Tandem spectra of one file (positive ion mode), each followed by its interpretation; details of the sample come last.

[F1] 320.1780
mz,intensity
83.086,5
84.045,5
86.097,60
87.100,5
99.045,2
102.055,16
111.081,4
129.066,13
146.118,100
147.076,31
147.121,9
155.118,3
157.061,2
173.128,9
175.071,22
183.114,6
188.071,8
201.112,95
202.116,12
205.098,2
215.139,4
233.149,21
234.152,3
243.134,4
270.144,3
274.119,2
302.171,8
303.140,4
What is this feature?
Fragments with one fitting formula: 102.055 C4H8NO2+, 86.097 C5H12N+. No confident formula. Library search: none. Retention time: 107 s.

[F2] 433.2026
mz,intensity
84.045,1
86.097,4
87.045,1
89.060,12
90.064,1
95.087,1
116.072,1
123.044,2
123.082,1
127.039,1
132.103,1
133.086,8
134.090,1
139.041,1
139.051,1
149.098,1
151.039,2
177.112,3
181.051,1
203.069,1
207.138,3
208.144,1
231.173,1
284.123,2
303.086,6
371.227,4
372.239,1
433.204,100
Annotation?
Fragments with one fitting formula: 133.086 C6H13O3+, 127.039 C6H7O3+, 123.044 C7H7O2+, 89.060 C4H9O2+, 86.097 C5H12N+, 84.045 C4H6NO+. No confident formula. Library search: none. Retention time: 119 s.

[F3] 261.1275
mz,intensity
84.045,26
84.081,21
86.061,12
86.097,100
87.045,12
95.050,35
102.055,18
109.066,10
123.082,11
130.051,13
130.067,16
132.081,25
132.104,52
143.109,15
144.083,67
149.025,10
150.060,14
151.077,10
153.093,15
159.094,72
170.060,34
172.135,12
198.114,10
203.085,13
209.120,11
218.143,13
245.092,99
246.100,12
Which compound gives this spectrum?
Fragments with one fitting formula: 102.055 C4H8NO2+, 95.050 C6H7O+, 86.097 C5H12N+, 84.081 C5H10N+, 84.045 C4H6NO+. No confident formula. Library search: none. Retention time: 80 s.

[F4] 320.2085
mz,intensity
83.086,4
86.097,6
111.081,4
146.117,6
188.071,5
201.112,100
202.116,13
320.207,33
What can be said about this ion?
Best ion formula, uncertain: C15H30NO6+. (p = 0.60). Retention time: 111 s.
Structure candidates for C15H30NO6 [M]+, most likely first: C[N+](CCO)(CCO)CCOC(=O)CCCCCCC(=O)O (in silico), p=0.15; other, p=0.85
Peak assignments: 320.207: C15H30NO6+ (precursor); 201.112: C10H17O4+ (loss of C5H13NO2); 146.117: C7H16NO2+ (loss of C8H14O4); 86.097: C5H12N+; 83.086: C6H11+

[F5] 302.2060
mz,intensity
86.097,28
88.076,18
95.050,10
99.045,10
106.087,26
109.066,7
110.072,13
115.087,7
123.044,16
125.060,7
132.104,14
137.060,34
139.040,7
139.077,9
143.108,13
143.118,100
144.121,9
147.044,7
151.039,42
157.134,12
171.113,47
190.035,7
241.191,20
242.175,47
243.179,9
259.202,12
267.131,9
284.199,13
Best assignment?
Likely formula C14H27N3O4 ([M+H]+, ion C14H28N3O4+). This scan alone may not settle the call. (p = 0.75). Retention time: 112 s.
Peak assignments: 259.202: C13H27N2O3+ (loss of HNCO); 242.175: C13H24NO3+ (loss of CH4N2O); 241.191: C13H25N2O2+ (loss of CH3NO2); 171.113: C8H15N2O2+ (loss of C6H13NO2); 157.134: C8H17N2O+ (loss of C6H11NO3); 151.039: C8H7O3+ (loss of C6H21N3O); 147.044: C9H7O2+ (loss of C5H21N3O2); 143.118: C7H15N2O+ (loss of C7H13NO3); 139.040: C7H7O3+ (loss of C7H21N3O); 137.060: C8H9O2+ (loss of C6H19N3O2); 125.060: C7H9O2+ (loss of C7H19N3O2); 123.044: C7H7O2+ (loss of C7H21N3O2); 115.087: C5H11N2O+ (loss of C9H17NO3); 110.072: C5H8N3+ (loss of C9H20O4); 106.087: C4H12NO2+ (loss of C10H16N2O2); 99.045: C5H7O2+; 95.050: C6H7O+; 88.076: C4H10NO+; 86.097: C5H12N+

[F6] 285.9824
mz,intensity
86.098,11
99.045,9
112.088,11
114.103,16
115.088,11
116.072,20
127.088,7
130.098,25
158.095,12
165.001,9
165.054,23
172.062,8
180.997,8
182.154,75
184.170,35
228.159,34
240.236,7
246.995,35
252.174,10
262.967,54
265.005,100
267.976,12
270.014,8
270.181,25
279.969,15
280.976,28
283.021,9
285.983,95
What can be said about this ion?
No confident formula. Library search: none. Retention time: 70 s.

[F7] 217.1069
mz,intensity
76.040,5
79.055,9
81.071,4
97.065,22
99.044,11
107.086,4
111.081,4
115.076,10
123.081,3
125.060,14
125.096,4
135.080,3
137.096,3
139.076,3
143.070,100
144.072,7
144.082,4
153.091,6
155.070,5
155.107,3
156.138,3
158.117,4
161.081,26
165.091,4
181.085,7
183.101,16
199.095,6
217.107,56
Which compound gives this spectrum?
Likely formula C10H16O5 ([M+H]+, ion C10H17O5+). (p = 0.77). Retention time: 110 s.
Peak assignments: 217.107: C10H17O5+ (precursor); 161.081: C7H13O4+ (loss of C3H4O); 155.070: C8H11O3+ (loss of C2H6O2); 153.091: C9H13O2+ (loss of CH2O2 + H2O); 143.070: C7H11O3+ (loss of C3H6O2); 125.060: C7H9O2+ (loss of C3H8O3); 115.076: C6H11O2+ (loss of C4H6O3); 99.044: C5H7O2+ (loss of C5H10O3); 97.065: C6H9O+ (loss of C4H8O4); 79.055: C6H7+ (loss of C4H10O5)

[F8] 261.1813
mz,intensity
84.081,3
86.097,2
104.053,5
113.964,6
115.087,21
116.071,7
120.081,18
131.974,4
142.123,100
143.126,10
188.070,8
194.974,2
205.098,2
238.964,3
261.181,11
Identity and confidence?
Fragments with one fitting formula: 116.071 C5H10NO2+, 115.087 C5H11N2O+. Tentative formulas, best first: C12H25N2O4+ (57% of fragment height). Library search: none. Retention time: 93 s.

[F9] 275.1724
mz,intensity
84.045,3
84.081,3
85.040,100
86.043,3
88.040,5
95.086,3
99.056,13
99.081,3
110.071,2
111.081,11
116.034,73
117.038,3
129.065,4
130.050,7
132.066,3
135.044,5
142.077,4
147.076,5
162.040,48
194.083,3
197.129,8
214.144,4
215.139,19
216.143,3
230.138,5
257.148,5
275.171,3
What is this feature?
Fragments with one fitting formula: 147.076 C5H11N2O3+, 130.050 C5H8NO3+, 116.034 C4H6NO3+, 111.081 C7H11O+, 99.056 C4H7N2O+, 85.040 C3H5N2O+. No confident formula. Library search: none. Retention time: 90 s.

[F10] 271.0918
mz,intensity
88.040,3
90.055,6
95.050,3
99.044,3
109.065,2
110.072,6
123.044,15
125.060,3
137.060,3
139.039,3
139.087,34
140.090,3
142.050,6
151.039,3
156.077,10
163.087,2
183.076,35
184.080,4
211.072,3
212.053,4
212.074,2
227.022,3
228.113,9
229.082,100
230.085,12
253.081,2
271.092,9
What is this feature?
Losses from the precursor: C2H2O to 229.082. Tentative formulas, best first: C11H15N2O6+ (67% of fragment height). The first would be C11H14N2O6 as [M+H]+. If C11H15N2O6+: fragments: 229.082 C9H13N2O5+, 183.076 C8H11N2O3+, 142.050 C6H8NO3+, 139.087 C7H11N2O+, 123.044 C7H7O2+, 90.055 C3H8NO2+. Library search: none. Retention time: 95 s.

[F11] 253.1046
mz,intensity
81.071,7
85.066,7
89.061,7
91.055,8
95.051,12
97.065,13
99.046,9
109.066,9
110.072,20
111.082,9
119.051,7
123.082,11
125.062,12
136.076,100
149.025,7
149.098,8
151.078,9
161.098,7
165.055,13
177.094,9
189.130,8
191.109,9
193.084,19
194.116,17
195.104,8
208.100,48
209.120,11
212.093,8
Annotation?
Losses from the precursor: C2H4O2 to 193.084. Fragments with one fitting formula: 136.076 C8H10NO+, 97.065 C6H9O+. No confident formula. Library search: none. Retention time: 92 s.

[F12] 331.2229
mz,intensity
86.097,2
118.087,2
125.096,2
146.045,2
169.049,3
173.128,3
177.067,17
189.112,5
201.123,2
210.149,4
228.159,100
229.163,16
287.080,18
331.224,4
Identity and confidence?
Tentative formulas, best first: C16H31N2O5+ (68% of fragment height). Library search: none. Retention time: 119 s.

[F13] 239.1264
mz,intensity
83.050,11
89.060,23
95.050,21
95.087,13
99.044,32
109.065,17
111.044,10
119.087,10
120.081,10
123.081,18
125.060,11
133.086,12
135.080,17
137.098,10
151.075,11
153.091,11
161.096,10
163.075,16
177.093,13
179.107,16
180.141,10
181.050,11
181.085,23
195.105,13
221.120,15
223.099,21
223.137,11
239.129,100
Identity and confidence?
Losses from the precursor: C2H4O2 to 179.107. Fragments with one fitting formula: 135.080 C9H11O+, 133.086 C6H13O3+, 125.060 C7H9O2+, 123.081 C8H11O+, 120.081 C8H10N+, 111.044 C6H7O2+, 109.065 C7H9O+, 99.044 C5H7O2+, 95.050 C6H7O+, 89.060 C4H9O2+. No confident formula. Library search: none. Retention time: 99 s.

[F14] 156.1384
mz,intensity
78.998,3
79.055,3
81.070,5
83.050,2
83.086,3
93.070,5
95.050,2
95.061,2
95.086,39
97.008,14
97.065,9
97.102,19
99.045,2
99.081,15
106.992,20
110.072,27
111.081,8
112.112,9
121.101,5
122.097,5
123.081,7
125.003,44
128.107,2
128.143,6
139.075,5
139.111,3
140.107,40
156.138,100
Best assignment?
Composition C9H18NO+; not identified further. (p = 0.94). Retention time: 106 s.
Peak assignments: 156.138: C9H18NO+ (precursor); 140.107: C8H14NO+ (loss of CH4); 139.111: C9H15O+ (loss of NH3); 128.143: C8H18N+ (loss of CO); 128.107: C7H14NO+ (loss of C2H4); 122.097: C8H12N+ (loss of CH6O); 121.101: C9H13+ (loss of H2O + NH3); 112.112: C7H14N+ (loss of C2H4O); 111.081: C7H11O+ (loss of C2H7N); 99.081: C6H11O+ (loss of C3H7N); 97.102: C7H13+ (loss of C2H5NO); 97.065: C6H9O+ (loss of C3H9N); 95.086: C7H11+ (loss of C2H7NO); 93.070: C7H9+ (loss of C2H9NO); 83.086: C6H11+ (loss of C3H7NO); 83.050: C5H7O+ (loss of C4H11N); 81.070: C6H9+ (loss of C3H9NO); 79.055: C6H7+ (loss of C3H11NO)

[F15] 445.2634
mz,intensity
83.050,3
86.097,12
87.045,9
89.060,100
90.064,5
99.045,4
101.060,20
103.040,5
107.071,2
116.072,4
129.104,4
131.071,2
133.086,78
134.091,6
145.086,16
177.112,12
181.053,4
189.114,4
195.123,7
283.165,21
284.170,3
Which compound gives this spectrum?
Fragments with one fitting formula: 145.086 C7H13O3+, 133.086 C6H13O3+, 101.060 C5H9O2+, 89.060 C4H9O2+, 87.045 C4H7O2+, 86.097 C5H12N+. No confident formula. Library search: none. Retention time: 123 s.

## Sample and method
Organism: Homo sapiens
Acquired on: Q Exactive
Preparation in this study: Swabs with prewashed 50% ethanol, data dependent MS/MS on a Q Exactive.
Sample metadata: extract: 50% ethanol swab; material: skin or object surface swab
Project: MS Group 4 Person 4.1 through 4.4
